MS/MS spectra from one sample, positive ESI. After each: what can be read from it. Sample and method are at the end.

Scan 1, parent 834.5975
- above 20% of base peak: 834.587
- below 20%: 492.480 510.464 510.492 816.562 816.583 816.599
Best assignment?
Tentative composition C44H84NO13+. A better scan would help confirm this. Eluted at 449 s.
Fragment ions: 834.587 C44H84NO13+ precursor; 816.583 C44H82NO12+ (H2O lost); 510.492 C32H64NO3+; 492.480 C32H62NO2+

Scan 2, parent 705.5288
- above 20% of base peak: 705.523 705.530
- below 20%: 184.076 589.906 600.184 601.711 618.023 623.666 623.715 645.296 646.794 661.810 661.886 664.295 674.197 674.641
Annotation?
Tentative composition C38H75NO8P+. The selected precursor is its M+1 isotope peak. Eluted at 449 s.

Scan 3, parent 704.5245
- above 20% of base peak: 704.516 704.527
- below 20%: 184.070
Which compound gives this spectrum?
Tentative composition C38H75NO8P+. Likely class: Glycerophospholipids. Eluted at 451 s.

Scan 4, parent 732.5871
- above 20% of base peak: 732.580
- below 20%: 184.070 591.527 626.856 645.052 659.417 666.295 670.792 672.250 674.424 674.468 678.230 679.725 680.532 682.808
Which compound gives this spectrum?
Tentative composition C41H83NO7P+. Eluted at 746 s.

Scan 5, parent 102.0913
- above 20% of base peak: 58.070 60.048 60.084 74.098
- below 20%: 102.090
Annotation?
Tentative composition C5H12NO+. Eluted at 964 s.

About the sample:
Source: Homo sapiens
Preparation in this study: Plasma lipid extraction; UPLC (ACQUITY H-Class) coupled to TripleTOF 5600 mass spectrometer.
Material: plasma
Title: Comparable plasma lipid changes in patients with high-grade cervical intraepithelial neoplasia and patients with cervical cancer
Accession: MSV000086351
